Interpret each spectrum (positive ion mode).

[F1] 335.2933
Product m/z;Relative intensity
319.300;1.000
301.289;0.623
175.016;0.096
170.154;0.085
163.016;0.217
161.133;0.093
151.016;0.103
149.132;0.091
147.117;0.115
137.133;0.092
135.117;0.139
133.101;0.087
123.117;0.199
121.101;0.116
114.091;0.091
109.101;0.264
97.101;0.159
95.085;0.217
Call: C22H39O2+; most likely C22H38O2 as [M+H]+. No structure assigned. Retention time: 1057 s.

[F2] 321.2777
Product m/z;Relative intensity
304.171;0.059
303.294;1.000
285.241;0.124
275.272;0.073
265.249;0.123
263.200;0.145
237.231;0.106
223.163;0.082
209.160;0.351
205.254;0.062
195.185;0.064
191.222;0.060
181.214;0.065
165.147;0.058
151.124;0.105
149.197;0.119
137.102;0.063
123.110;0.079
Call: Best ion formula, uncertain: C21H37O2+. Much of the strong signal is not assigned to this ion. Retention time: 1063 s.

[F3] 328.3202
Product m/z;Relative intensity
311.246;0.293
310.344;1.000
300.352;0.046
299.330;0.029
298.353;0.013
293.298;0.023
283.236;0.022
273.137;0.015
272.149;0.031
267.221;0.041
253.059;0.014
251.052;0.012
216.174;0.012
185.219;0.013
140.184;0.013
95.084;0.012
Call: Ion formula C20H42NO2+; adduct and structure open. This scan alone may not settle the call. Much of the strong signal is not assigned to this ion. Retention time: 1071 s.

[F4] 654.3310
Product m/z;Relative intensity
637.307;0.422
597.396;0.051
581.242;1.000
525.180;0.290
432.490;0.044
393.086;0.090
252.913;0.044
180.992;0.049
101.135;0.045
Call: Best ion formula, uncertain: C33H54NO8P2+. Retention time: 1075 s.
Structure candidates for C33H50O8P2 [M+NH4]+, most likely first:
CC(C)(C)c1ccc(OP2(=O)OCC3(CO2)COP(=O)(Oc2ccc(C(C)(C)C)cc2C(C)(C)C)OC3)c(C(C)(C)C)c1, p=33%
something else, p=67%
Annotated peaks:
m/z 393.086 C15H23O8P2+
m/z 525.180 C25H35O8P2+
m/z 581.242 C29H43O8P2+
m/z 637.307 C33H51O8P2+

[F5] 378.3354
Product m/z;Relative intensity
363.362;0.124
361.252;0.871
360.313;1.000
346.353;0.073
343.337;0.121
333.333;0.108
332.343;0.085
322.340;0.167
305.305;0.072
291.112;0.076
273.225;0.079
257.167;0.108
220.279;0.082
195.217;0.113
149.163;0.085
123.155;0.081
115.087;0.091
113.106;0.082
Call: Best ion formula, uncertain: C24H44NO2+. Much of the strong signal is not assigned to this ion. Retention time: 1085 s.

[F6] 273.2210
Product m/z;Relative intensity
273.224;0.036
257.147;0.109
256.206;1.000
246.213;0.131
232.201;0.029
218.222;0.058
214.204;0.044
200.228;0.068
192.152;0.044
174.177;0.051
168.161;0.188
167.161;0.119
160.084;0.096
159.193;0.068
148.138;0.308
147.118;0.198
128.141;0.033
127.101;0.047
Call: Ion formula C19H29O+; adduct and structure open. This scan alone may not settle the call. Much of the strong signal is not assigned to this ion. Retention time: 1103 s.

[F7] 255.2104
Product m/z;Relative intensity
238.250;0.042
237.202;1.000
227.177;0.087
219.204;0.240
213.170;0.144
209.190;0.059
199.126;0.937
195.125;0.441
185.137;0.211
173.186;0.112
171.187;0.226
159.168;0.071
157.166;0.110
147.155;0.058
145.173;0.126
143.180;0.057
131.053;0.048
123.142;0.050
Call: Best ion formula, uncertain: C19H27+. This ion alone may not settle the call. Much of the strong signal is not assigned to this ion. Retention time: 1108 s.

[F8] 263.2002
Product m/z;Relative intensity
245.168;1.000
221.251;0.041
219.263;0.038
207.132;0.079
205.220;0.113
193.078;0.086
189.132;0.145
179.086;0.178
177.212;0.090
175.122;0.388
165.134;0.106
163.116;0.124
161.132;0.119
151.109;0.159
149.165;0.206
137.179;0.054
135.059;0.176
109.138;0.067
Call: Ion formula C17H27O2+; adduct and structure open. This scan alone may not settle the call. Much of the strong signal is not assigned to this ion. Retention time: 1113 s.

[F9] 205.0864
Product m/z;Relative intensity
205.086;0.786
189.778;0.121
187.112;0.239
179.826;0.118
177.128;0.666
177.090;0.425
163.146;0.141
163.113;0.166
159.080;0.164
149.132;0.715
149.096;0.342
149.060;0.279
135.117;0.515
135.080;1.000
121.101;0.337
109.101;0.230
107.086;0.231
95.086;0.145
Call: Best ion formula, uncertain: C12H13O3+. Retention time: 1115 s.

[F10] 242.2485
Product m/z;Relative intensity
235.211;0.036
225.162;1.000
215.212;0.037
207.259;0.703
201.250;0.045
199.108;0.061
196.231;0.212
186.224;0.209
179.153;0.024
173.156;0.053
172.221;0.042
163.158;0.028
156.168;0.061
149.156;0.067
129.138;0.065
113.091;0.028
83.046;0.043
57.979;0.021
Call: Best ion formula, uncertain: C15H32NO+. This scan alone may not settle the call. Much of the strong signal is not assigned to this ion. Retention time: 1118 s.

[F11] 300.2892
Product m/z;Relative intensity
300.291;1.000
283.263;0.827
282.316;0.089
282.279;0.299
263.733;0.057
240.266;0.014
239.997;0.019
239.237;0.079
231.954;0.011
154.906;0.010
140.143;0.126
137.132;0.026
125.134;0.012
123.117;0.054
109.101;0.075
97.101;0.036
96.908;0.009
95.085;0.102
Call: Tentatively Palmitoylethanolamide, CCCCCCCCCCCCCCCC(=O)NCCO or a related isomer (C18H37NO2, [M+H]+). Likely class: Organonitrogen compounds. Retention time: 1123 s.
Structure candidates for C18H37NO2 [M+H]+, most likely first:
Palmitoylethanolamide, CCCCCCCCCCCCCCCC(=O)NCCO, p=59%
2-aminoethyl hexadecanoate, CCCCCCCCCCCCCCCC(=O)OCCN, p=3%
something else, p=38%
Annotated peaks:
m/z 95.085 C7H11+
m/z 97.101 C7H13+
m/z 109.101 C8H13+
m/z 123.117 C9H15+
m/z 140.143 C9H18N+
m/z 239.237 C16H31O+
m/z 282.279 C18H36NO+
m/z 283.263 C18H35O2+
m/z 300.291 C18H38NO2+ precursor

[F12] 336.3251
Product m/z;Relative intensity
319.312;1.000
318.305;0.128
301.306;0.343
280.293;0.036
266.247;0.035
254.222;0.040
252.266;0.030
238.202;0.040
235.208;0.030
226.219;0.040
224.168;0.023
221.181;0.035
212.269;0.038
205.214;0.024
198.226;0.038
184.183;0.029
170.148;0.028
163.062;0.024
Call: Best ion formula, uncertain: C22H42NO+. This scan alone may not settle the call. Much of the strong signal is not assigned to this ion. Retention time: 1126 s.

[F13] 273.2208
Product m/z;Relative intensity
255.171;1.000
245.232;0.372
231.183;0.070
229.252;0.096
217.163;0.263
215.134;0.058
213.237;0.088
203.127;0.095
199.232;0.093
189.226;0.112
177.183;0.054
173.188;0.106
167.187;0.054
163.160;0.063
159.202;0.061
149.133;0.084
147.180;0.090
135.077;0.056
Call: Ion formula C19H29O+; adduct and structure open. This scan alone may not settle the call. Much of the strong signal is not assigned to this ion. Retention time: 1144 s.

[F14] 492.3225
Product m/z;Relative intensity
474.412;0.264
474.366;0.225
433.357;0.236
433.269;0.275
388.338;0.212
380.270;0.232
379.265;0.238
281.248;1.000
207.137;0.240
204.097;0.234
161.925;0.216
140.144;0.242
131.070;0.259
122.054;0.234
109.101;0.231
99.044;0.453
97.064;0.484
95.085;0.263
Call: Small ions: 131.070 C6H11O3+, 109.101 C8H13+, 99.044 C5H7O2+. Candidate ion formulas, none certain: C28H47NO4P+ 0.11. Retention time: 1144 s.

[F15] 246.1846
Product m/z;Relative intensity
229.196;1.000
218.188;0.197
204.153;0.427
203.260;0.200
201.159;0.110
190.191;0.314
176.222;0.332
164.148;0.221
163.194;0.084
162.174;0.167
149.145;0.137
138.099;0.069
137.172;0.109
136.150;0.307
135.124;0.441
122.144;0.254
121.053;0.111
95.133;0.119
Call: Best ion formula, uncertain: C16H24NO+. Much of the strong signal is not assigned to this ion. Retention time: 1153 s.

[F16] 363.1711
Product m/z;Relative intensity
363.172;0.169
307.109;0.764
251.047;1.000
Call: Best ion formula, uncertain: C20H28O4P+. Likely class: Organic phosphoric acids and derivatives. Retention time: 1168 s.
Structure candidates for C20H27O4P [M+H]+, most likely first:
bis(4-tert-butylphenyl) hydrogen phosphate, CC(C)(C)c1ccc(OP(=O)(O)Oc2ccc(C(C)(C)C)cc2)cc1, p=23%
bis(2-tert-butylphenyl) hydrogen phosphate, CC(C)(C)c1ccccc1OP(=O)(O)Oc1ccccc1C(C)(C)C, p=8%
something else, p=69%
Annotated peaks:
m/z 251.047 C12H12O4P+
m/z 307.109 C16H20O4P+
m/z 363.172 C20H28O4P+ precursor

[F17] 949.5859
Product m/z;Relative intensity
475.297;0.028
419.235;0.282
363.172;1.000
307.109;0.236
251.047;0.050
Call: Best ion formula, uncertain: C56H87O8P2+. Retention time: 1171 s.
Structure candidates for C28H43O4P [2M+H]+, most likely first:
bis(2,4-ditert-butylphenyl) hydrogen phosphate, CC(C)(C)c1ccc(OP(=O)(O)Oc2ccc(C(C)(C)C)cc2C(C)(C)C)c(C(C)(C)C)c1, p=30%
bis(2,6-ditert-butylphenyl) hydrogen phosphate, CC(C)(C)c1cccc(C(C)(C)C)c1OP(=O)(O)Oc1c(C(C)(C)C)cccc1C(C)(C)C, p=6%
bis(2,3-ditert-butylphenyl) hydrogen phosphate, CC(C)(C)c1cccc(OP(=O)(O)Oc2cccc(C(C)(C)C)c2C(C)(C)C)c1C(C)(C)C, p=3%
something else, p=61%
Annotated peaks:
m/z 251.047 C12H12O4P+
m/z 307.109 C16H20O4P+
m/z 363.172 C20H28O4P+
m/z 419.235 C24H36O4P+

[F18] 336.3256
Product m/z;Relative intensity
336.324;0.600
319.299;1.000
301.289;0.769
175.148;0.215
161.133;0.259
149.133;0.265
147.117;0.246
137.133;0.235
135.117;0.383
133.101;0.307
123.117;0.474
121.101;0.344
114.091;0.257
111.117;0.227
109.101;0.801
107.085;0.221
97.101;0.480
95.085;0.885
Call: Tentatively the lipid FA 22:2 amide (C22H41NO, [M+H]+). Retention time: 1187 s.
Annotated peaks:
m/z 95.085 C7H11+
m/z 97.101 C7H13+
m/z 107.085 C8H11+
m/z 109.101 C8H13+
m/z 111.117 C8H15+
m/z 114.091 C6H12NO+
m/z 121.101 C9H13+
m/z 123.117 C9H15+
m/z 133.101 C10H13+
m/z 135.117 C10H15+
m/z 137.133 C10H17+
m/z 147.117 C11H15+
m/z 149.133 C11H17+
m/z 161.133 C12H17+
m/z 175.148 C13H19+
m/z 301.289 C22H37+
m/z 319.299 C22H39O+
m/z 336.324 C22H42NO+ precursor

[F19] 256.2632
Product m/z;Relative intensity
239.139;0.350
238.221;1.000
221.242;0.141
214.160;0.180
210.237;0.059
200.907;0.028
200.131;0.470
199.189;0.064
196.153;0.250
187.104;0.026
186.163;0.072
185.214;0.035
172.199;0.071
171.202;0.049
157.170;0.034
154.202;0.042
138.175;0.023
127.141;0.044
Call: Best ion formula, uncertain: C16H34NO+. Much of the strong signal is not assigned to this ion. Retention time: 1200 s.

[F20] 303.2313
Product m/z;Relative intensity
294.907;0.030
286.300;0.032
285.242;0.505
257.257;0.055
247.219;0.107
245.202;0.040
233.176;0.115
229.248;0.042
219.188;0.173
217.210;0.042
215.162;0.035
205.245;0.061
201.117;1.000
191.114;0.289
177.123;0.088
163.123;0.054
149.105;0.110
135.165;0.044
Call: Best ion formula, uncertain: C20H31O2+. This scan alone may not settle the call. Much of the strong signal is not assigned to this ion. Retention time: 1201 s.

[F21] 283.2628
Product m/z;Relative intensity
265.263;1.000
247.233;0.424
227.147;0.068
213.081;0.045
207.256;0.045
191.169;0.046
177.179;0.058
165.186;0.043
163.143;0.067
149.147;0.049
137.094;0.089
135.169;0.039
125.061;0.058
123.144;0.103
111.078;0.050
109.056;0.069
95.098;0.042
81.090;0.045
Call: Best ion formula, uncertain: C18H35O2+. Much of the strong signal is not assigned to this ion. Retention time: 1202 s.

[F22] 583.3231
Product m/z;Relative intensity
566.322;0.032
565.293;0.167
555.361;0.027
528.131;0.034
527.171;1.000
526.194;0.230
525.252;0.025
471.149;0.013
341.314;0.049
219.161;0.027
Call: Ion formula C32H48NaO8+; adduct and structure open. This scan alone may not settle the call. Much of the strong signal is not assigned to this ion. Retention time: 1208 s.

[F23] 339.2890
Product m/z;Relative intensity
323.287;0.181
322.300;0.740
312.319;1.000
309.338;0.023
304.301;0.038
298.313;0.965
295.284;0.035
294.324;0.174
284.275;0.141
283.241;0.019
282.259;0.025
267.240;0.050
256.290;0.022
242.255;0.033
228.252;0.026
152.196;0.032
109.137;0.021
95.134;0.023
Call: Ion formula C21H39O3+; adduct and structure open. This scan alone may not settle the call. Much of the strong signal is not assigned to this ion. Retention time: 1211 s.

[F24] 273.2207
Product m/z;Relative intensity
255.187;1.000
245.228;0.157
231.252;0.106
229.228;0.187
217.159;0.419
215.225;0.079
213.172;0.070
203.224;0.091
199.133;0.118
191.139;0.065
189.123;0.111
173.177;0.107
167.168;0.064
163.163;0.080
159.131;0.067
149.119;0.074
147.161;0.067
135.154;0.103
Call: Ion formula C19H29O+; adduct and structure open. This scan alone may not settle the call. Much of the strong signal is not assigned to this ion. Retention time: 1222 s.

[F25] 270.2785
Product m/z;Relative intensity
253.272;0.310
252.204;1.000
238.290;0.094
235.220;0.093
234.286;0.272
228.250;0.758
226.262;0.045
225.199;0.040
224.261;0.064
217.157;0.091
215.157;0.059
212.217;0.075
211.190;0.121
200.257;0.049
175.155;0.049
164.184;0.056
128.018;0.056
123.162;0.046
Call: Best ion formula, uncertain: C17H36NO+. Much of the strong signal is not assigned to this ion. Retention time: 1227 s.

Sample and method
Source: Homo sapiens
Mass spectrometer: LTQ Orbitrap Velos
Study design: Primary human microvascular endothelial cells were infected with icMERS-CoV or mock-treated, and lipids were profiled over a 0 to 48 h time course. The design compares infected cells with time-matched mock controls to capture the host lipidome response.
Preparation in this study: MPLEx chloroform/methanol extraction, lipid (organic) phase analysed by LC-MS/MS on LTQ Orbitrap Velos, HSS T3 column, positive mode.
Sample metadata: time: 24 h; method: lipidomics, positive mode, HSS T3 column, LTQ Orbitrap Velos; material: primary human microvascular endothelial cells; treatment: icMERS-CoV infection; extract: MPLEx chloroform phase (lipids)
Dataset: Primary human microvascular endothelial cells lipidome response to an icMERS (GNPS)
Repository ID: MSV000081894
